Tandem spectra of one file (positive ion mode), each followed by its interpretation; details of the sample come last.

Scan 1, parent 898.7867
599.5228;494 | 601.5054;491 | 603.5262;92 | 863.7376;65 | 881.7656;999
Best ion formula, uncertain: C57H104NO6+. Retention time: 1634 s.

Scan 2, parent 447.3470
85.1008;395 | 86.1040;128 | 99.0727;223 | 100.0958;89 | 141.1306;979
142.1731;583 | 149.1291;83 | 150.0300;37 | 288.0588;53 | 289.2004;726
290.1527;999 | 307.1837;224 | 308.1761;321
Best ion formula, uncertain: C28H47O4+. Much of the strong signal is not assigned to this ion. Retention time: 1695 s.

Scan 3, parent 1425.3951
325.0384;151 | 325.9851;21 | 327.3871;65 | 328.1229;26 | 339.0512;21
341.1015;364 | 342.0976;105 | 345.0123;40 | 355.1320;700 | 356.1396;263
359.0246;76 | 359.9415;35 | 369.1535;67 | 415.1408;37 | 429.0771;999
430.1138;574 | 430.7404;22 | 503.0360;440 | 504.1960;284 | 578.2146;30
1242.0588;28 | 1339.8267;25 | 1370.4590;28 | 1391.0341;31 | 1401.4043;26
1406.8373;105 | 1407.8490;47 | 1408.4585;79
Likely siloxane background ion. This scan alone may not settle the call. Retention time: 1606 s.

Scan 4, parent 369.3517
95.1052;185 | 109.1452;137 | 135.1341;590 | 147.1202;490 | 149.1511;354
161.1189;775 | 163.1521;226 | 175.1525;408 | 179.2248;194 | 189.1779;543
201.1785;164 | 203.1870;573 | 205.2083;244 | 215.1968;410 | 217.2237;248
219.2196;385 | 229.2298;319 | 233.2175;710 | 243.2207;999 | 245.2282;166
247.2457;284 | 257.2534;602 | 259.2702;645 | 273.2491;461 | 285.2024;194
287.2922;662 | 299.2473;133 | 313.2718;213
Best ion formula, uncertain: C27H45+. This scan alone may not settle the call. Much of the strong signal is not assigned to this ion. Retention time: 1673 s.

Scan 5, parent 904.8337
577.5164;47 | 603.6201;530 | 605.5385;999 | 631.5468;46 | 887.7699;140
Best ion formula, uncertain: C57H110NO6+. Retention time: 1713 s.
Annotated peaks: 605.5385: C38H71NO4+•

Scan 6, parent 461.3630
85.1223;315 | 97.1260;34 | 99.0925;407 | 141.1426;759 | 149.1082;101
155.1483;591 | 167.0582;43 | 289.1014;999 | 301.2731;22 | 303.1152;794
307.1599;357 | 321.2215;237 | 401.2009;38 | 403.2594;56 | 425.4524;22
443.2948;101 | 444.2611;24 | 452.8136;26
Best ion formula, uncertain: C29H49O4+. This scan alone may not settle the call. Much of the strong signal is not assigned to this ion. Retention time: 1718 s.

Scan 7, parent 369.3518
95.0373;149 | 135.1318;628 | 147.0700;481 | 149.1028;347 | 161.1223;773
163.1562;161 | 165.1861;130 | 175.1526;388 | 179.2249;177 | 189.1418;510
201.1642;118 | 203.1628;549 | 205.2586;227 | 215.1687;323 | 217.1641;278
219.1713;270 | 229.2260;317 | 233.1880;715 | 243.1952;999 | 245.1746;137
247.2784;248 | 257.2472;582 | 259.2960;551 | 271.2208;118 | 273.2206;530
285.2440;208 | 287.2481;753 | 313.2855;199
Best ion formula, uncertain: C27H45+. This scan alone may not settle the call. Much of the strong signal is not assigned to this ion. Retention time: 1709 s.

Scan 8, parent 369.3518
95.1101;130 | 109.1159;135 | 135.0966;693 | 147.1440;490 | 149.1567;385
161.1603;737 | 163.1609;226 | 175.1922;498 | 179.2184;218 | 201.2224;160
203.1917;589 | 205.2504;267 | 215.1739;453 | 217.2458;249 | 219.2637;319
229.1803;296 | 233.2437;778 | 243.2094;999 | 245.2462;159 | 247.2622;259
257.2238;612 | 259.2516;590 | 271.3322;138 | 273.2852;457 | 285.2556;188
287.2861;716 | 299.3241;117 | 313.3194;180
Best ion formula, uncertain: C27H45+. This scan alone may not settle the call. Much of the strong signal is not assigned to this ion. Retention time: 1722 s.

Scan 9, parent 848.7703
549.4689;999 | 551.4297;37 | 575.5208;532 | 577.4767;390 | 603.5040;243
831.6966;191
Best ion formula, uncertain: C53H102NO6+. Much of the strong signal is not assigned to this ion. Retention time: 1653 s.

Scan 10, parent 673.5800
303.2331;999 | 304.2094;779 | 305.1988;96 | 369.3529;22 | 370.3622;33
Tentatively the lipid CE 18:2 (C45H76O2, [M+Na]+). The selected precursor is its M+2 isotope peak. Retention time: 1704 s.

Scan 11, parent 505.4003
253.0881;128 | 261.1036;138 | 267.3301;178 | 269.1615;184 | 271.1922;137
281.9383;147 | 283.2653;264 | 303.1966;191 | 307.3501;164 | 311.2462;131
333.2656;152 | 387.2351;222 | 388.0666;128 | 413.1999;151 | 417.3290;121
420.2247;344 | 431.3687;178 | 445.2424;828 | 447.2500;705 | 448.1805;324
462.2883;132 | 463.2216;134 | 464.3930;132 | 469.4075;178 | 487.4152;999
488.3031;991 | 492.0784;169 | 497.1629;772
Best ion formula, uncertain: C30H53N2O4+. This scan alone may not settle the call. Much of the strong signal is not assigned to this ion. Retention time: 1720 s.

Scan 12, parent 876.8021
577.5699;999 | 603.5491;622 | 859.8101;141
Best ion formula, uncertain: C55H106NO6+. Much of the strong signal is not assigned to this ion. Retention time: 1680 s.

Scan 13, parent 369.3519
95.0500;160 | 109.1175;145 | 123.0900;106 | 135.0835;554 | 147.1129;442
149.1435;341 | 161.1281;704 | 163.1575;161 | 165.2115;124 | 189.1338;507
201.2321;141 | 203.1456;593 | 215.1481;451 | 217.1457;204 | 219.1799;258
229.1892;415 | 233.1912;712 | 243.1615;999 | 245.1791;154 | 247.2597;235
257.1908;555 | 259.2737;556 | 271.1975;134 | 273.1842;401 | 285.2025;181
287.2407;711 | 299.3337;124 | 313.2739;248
Ion formula C27H45+; adduct and structure open. This scan alone may not settle the call. Much of the strong signal is not assigned to this ion. Retention time: 1691 s.

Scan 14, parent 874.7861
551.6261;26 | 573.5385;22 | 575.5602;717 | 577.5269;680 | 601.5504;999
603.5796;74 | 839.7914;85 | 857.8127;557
Ion formula C55H104NO6+; adduct and structure open. Retention time: 1664 s.

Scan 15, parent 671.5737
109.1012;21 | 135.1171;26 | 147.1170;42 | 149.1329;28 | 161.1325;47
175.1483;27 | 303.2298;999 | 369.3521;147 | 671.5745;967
Tentatively the lipid CE 18:2 (C45H76O2, [M+Na]+). Retention time: 1706 s.
Annotated peaks: 671.5745: C45H76NaO2+ (precursor); 369.3521: C27H45+; 303.2298: C18H32NaO2+; 161.1325: C12H17+; 147.1170: C11H15+

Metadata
Instrument: LTQ Velos ETD
Run type: pooled QC
Method: lipidomics LC-MS/MS positive mode
Dataset: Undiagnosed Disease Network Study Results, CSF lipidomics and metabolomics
